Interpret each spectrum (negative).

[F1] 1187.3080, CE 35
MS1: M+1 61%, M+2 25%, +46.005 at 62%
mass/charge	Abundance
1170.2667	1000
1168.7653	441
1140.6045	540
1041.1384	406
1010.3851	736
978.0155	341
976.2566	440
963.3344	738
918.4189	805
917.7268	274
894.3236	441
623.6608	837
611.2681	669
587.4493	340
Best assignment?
Tentative composition C54H59O30-. A better scan would help confirm this. Much of the strong signal is not assigned to this ion. Eluted at 47.2 min.

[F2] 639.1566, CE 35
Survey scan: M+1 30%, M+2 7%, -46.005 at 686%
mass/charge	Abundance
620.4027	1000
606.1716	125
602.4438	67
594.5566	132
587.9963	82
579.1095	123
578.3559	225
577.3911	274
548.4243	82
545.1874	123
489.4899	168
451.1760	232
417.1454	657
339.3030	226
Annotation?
Tentative composition C28H31O17-. A better scan would help confirm this. Much of the strong signal is not assigned to this ion. Eluted at 47.2 min.

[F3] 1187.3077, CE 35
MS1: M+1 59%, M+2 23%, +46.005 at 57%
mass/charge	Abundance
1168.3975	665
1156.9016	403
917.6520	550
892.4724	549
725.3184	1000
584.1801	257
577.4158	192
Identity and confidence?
Tentative composition C54H59O30-. Much of the strong signal is not assigned to this ion. Eluted at 47.2 min.

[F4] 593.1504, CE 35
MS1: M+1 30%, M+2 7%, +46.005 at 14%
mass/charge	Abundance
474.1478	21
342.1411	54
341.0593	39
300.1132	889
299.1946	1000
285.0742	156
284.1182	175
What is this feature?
The ion is C27H29O15-. A better scan would help confirm this. Eluted at 47.2 min.

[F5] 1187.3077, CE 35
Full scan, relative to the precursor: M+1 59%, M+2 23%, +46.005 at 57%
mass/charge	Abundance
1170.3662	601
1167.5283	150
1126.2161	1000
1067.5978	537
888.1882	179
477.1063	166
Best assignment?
Tentative composition C54H59O30-. A better scan would help confirm this. Much of the strong signal is not assigned to this ion. Eluted at 47.2 min.

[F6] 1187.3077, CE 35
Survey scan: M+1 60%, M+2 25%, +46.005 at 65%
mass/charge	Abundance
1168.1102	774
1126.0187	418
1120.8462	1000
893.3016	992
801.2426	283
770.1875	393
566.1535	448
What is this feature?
Tentative composition C54H59O30-. Much of the strong signal is not assigned to this ion. Eluted at 47.2 min.

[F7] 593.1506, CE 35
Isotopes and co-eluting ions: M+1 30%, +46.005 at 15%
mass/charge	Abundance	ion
474.1536	12
342.0695	43
341.0502	37
300.1211	857	C14H20O7-•
299.1649	1000	C19H23O3-
285.0911	156	C20H13O2-
284.0812	180
What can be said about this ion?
Tentative composition C27H29O15-. Eluted at 47.3 min.

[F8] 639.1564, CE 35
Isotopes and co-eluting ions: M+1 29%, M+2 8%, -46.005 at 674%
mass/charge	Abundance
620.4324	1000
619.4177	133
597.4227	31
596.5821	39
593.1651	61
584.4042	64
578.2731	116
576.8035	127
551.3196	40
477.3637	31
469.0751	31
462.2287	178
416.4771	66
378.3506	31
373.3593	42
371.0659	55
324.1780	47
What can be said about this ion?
Tentative composition C28H31O17-. Much of the strong signal is not assigned to this ion. Eluted at 47.3 min.

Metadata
Listed for the study as a whole: Petroselinum crispum, blank sample
MS platform: LTQ-FT (Thermo Fisher Scientific)
This injection: organism: Petroselinum crispum; tissue: shoot; treatment: greenhouse grown, 34S labeled; cultivar: Paramount
Title: LC-MS analysis of parsley
